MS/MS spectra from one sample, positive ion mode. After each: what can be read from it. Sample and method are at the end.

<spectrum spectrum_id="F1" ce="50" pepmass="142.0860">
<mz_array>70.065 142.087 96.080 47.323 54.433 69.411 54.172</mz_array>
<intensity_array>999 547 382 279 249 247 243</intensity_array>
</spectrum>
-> Losses from the precursor: CH2O2 to 96.080. The ion is C7H12NO2+. RT = 12.8 min.
Ranked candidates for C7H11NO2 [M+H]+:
CC1OC(=O)C2CCCN12 0.14
something else 0.86

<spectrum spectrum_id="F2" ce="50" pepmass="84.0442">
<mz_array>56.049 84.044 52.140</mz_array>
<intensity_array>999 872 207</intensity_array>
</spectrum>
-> Losses from the precursor: CO to 56.049. C4H6NO+; most likely C4H5NO as [M+H]+. No structure assigned. This scan alone may not settle the call. The spectrum may be mixed. RT = 12.8 min

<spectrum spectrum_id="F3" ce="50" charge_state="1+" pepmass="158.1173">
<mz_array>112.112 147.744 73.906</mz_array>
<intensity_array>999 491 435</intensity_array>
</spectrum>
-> Losses from the precursor: CH2O2 to 112.112. The ion is C8H16NO2+. This scan alone may not settle the call. RT = 12.8 min

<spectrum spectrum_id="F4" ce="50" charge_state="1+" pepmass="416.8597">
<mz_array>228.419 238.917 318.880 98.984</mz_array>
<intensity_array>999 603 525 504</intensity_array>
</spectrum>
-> Reads as inorganic or metal-containing ion. This scan alone may not settle the call. RT = 12.8 min

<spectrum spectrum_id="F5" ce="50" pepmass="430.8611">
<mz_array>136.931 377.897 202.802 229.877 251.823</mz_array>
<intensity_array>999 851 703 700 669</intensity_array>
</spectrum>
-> Reads as inorganic or metal-containing ion. RT = 12.8 min

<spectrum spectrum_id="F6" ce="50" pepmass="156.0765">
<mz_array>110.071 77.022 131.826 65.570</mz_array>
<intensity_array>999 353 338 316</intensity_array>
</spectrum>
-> Losses from the precursor: CH2O2 to 110.071. C6H10N3O2+; most likely C6H9N3O2 as [M+H]+. No structure assigned. The spectrum may be mixed. RT = 12.8 min.
Ranked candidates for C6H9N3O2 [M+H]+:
histidine, NC(Cc1c[nH]cn1)C(=O)O 0.26
3-(1-Pyrazolyl)-alanine, NC(Cn1cccn1)C(=O)O 0.04
Cc1ncc(N)n1CC(=O)O (in silico) 0.03
something else 0.67

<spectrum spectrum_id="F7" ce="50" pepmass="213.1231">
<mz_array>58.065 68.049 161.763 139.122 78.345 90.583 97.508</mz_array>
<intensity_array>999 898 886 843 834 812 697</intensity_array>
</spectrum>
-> Losses from the precursor: C2H2O3 to 139.122. Fragment formulas: 68.049 C4H6N+, 58.065 C3H8N+. Tentative composition C10H17N2O3+. Much of the strong signal is not assigned to this ion. RT = 12.8 min

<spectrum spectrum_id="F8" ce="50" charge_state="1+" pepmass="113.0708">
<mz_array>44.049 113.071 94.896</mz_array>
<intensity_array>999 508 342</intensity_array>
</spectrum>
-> The ion is C5H9N2O+. This scan alone may not settle the call. RT = 12.8 min

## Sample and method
Mass spectrometer: Thermo Orbitrap Exploris 240
Run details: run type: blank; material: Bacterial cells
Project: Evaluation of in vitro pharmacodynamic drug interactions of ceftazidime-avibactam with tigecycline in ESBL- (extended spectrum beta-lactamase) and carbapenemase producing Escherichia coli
